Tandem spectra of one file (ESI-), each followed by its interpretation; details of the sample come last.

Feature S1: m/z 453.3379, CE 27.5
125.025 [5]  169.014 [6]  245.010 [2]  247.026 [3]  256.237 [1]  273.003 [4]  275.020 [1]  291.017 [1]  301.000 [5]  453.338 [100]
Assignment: By mass alone: 125.025 C6H5O3-.

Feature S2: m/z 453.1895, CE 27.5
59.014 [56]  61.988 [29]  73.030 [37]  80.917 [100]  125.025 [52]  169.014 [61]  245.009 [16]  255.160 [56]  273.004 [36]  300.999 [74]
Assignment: By mass alone: 125.025 C6H5O3-, 73.030 C3H5O2-, 59.014 C2H3O2-.

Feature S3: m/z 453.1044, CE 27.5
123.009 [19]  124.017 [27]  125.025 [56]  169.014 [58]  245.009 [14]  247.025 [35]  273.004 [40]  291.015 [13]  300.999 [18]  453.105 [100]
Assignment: [M-H]- of C20H22O12; a weak lead is COc1cc(O)cc(OC2OC(COC(=O)c3cc(O)c(O)c(O)c3)C(O)C(O)C2O)c1 or something close to it. Likely class: Organooxygen compounds.
Assigned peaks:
124.017 = C6H4O3-•
125.025 = C6H5O3-
169.014 = C7H5O5-
247.025 = C12H7O6-
291.015 = C13H7O8-
453.105 = precursor

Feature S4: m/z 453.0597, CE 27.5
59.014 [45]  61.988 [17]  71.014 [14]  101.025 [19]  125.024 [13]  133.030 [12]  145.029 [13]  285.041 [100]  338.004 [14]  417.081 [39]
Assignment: Ion formula probably C20H18ClO10-.
Assigned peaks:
59.014 = C2H3O2-
71.014 = C3H3O2-
101.025 = C4H5O3-
125.024 = C6H5O3-
133.030 = C8H5O2-
145.029 = C9H5O2-
285.041 = C15H9O6-

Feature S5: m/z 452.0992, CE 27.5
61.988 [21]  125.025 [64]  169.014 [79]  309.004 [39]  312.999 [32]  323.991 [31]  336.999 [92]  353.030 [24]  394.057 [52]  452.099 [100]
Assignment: Candidate ion formulas, none certain: C23H18NO9- (97% of fragment height). Under C23H18NO9-: peaks explained: 394.057 C20H12NO8-, 169.014 C7H5O5-, 125.025 C6H5O3-.

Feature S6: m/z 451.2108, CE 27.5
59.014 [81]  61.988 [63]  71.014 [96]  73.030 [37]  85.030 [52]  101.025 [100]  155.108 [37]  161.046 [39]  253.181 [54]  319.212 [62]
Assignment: Candidate ion formulas, none certain: C20H36O9P- (93% of fragment height). Under C20H36O9P-: fragments: 319.212 C16H31O6-, 253.181 C15H25O3-, 161.046 C6H9O5-, 155.108 C9H15O2-, 101.025 C4H5O3-, 85.030 C4H5O2-, 73.030 C3H5O2-, 71.014 C3H3O2-, 59.014 C2H3O2-.

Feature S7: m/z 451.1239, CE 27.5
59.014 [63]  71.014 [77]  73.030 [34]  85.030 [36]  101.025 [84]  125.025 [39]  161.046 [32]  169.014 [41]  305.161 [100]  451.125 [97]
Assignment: By mass alone: 161.046 C6H9O5-, 125.025 C6H5O3-, 101.025 C4H5O3-, 85.030 C4H5O2-, 73.030 C3H5O2-, 71.014 C3H3O2-, 59.014 C2H3O2-.

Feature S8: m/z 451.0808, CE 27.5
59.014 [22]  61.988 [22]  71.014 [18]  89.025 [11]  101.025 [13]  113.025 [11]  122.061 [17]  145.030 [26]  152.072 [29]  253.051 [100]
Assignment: Ion formula probably C21H20ClO9-.
Assigned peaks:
59.014 = C2H3O2-
71.014 = C3H3O2-
89.025 = C3H5O3-
101.025 = C4H5O3-
113.025 = C5H5O3-
145.030 = C9H5O2-
253.051 = C15H9O4-

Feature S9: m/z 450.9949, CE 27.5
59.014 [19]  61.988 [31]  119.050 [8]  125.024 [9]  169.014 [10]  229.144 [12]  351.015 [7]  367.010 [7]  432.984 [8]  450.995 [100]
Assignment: Precursor loses H2O to 432.984. By mass alone: 125.024 C6H5O3-, 59.014 C2H3O2-.

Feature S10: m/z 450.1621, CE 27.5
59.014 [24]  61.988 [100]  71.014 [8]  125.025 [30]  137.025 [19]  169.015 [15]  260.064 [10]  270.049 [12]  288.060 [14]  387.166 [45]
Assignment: By mass alone: 125.025 C6H5O3-, 71.014 C3H3O2-, 59.014 C2H3O2-.

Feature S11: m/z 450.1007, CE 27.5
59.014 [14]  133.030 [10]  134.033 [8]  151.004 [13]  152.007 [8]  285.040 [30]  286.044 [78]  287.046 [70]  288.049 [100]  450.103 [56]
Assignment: Precursor loses C6H10O5 to 288.049. By mass alone: 59.014 C2H3O2-.

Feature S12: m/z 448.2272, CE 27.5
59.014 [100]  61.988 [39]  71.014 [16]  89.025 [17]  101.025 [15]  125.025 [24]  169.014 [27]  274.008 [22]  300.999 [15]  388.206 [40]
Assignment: Precursor loses C2H4O2 to 388.206. By mass alone: 125.025 C6H5O3-, 101.025 C4H5O3-, 89.025 C3H5O3-, 71.014 C3H3O2-, 59.014 C2H3O2-.

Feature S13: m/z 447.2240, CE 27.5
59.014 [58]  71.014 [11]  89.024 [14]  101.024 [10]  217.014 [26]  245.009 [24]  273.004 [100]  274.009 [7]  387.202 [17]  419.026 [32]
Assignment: Ion formula probably C21H35O10-.

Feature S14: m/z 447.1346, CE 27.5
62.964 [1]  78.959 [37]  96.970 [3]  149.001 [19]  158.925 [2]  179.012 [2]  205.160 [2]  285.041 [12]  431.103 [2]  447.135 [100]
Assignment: Ion formula probably C19H29O8P2-.
Assigned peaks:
78.959 = O3P-
96.970 = H2O4P-
149.001 = C4H6O4P-
179.012 = C5H8O5P-
205.160 = C14H21O-
431.103 = C18H25O8P2- (loss of CH4)
447.135 = precursor
Ranked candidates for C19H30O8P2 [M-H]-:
CC(C)(C)c1ccc(OP2(=O)OCC3(COP(=O)(O)OC3)CO2)c(C(C)(C)C)c1 (47%)
something else (53%)

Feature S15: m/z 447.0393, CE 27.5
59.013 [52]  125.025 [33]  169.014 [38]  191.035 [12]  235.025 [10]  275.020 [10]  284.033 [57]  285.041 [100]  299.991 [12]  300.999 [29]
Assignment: Ion formula probably C20H15O10S-.
Assigned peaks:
59.013 = C2H3O2-
125.025 = C6H5O3-
169.014 = C7H5O5-
191.035 = C10H7O4-
235.025 = C11H7O6-
275.020 = C13H7O7-
284.033 = C15H8O6-•
285.041 = C15H9O6-

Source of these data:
Study organism: Punica granatum
Mass spectrometer: Q Exactive
Study: Reference metabolome of Punica granatum, several tissues, redundant spectra removed
